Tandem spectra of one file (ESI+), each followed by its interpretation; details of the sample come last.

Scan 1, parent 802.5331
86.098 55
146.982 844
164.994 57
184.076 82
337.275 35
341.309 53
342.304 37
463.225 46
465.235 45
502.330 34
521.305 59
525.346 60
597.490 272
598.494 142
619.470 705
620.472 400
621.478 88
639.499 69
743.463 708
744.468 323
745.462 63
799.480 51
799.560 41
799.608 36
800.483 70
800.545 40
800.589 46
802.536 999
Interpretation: Probably PC 36:5, C44H78NO8P, as [M+Na]+. This scan alone may not settle the call. Estimated probability 0.90. tR 11.7 min.
Peak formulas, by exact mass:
- 802.536 = C44H78NNaO8P+ precursor
- 743.463 = C41H69NaO8P+ (loss of C3H9N)
- 598.494 = C33H70NNaO4P+
- 521.305 = C29H46O6P+
- 337.275 = C21H37O3+
- 184.076 = C12H10NO+
- 164.994 = C2H7NaO5P+
- 146.982 = C2H5NaO4P+

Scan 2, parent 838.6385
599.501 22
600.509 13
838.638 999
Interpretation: Tentatively the lipid HexCer 40:1;O4 (C46H89NO10, [M+Na]+). This ion alone may not settle the call. Estimated probability 0.62. tR 11.3 min.
Peak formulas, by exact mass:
- 838.638 = C46H89NNaO10+ precursor
- 599.501 = C37H68NaO4+

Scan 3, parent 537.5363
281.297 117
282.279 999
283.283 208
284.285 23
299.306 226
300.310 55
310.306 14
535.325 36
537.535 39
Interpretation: [M+H]+ of C34H68N2O2; a weak lead is N-[2-(hexadecanoylamino)ethyl]hexadecanamide, CCCCCCCCCCCCCCCC(=O)NCCNC(=O)CCCCCCCCCCCCCCC or something close to it. Likely class: Fatty Acyls. Estimated probability 0.68. tR 12.0 min.
Structure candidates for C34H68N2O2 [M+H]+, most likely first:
- N-[2-(hexadecanoylamino)ethyl]hexadecanamide, CCCCCCCCCCCCCCCC(=O)NCCNC(=O)CCCCCCCCCCCCCCC 0.68
- none of these 0.32
Peak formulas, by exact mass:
- 537.535 = C34H69N2O2+ precursor
- 299.306 = C18H39N2O+
- 282.279 = C18H36NO+
- 281.297 = C18H37N2+

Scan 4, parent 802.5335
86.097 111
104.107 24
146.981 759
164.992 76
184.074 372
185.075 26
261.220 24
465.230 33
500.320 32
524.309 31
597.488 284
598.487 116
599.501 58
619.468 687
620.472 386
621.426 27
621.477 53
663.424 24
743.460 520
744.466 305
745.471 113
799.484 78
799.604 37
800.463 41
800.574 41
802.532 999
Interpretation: Mass differences fit C3H9N to 743.460. Small ions: 86.097 C5H12N+. tR 11.4 min.

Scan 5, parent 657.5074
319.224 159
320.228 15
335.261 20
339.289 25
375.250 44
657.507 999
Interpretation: Tentative composition C39H70NaO6+. tR 11.2 min.
Peak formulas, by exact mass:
- 657.507 = C39H70NaO6+ precursor
- 319.224 = C18H32NaO3+

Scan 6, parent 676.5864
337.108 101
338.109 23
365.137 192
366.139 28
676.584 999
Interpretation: The ion is C40H79NNaO5+. This ion alone may not settle the call. tR 12.3 min.

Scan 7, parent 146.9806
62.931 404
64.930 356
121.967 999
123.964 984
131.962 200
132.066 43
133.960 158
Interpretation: Reads as inorganic or metal-containing ion. Estimated probability 0.80. tR 13.1 min.

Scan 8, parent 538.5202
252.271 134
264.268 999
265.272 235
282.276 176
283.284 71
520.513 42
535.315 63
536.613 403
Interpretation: Tentative composition C34H68NO3+. The call may need more than this one scan. tR 11.4 min.

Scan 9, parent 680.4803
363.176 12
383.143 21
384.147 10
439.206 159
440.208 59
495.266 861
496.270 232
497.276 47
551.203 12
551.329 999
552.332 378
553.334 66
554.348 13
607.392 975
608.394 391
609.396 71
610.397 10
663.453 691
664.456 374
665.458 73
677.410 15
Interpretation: Likely Tris(2,4-di-tert-butylphenyl)phosphate, CC(C)(C)c1ccc(OP(=O)(Oc2ccc(C(C)(C)C)cc2C(C)(C)C)Oc2ccc(C(C)(C)C)cc2C(C)(C)C)c(C(C)(C)C)c1 (C42H63O4P, [M+NH4]+). Likely class: Organic phosphoric acids and derivatives. Estimated probability 0.80. tR 11.8 min.
Structure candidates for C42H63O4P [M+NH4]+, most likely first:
- Tris(2,4-di-tert-butylphenyl)phosphate, CC(C)(C)c1ccc(OP(=O)(Oc2ccc(C(C)(C)C)cc2C(C)(C)C)Oc2ccc(C(C)(C)C)cc2C(C)(C)C)c(C(C)(C)C)c1 0.80
- none of these 0.20
Peak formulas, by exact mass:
- 663.453 = C42H64O4P+ (loss of NH3)
- 607.392 = C38H56O4P+ (loss of C4H11N)
- 551.329 = C34H48O4P+
- 495.266 = C30H40O4P+
- 439.206 = C26H32O4P+

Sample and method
Source given for the study: food metagenome
Acquired on: maXis
Preparation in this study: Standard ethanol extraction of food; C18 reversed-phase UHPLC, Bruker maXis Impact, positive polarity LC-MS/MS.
Material: food
Extract: ethanol
Method: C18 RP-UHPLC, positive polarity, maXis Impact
Food item: dried chickpea snack
Data set: GFOP - Food - Plate9 complex
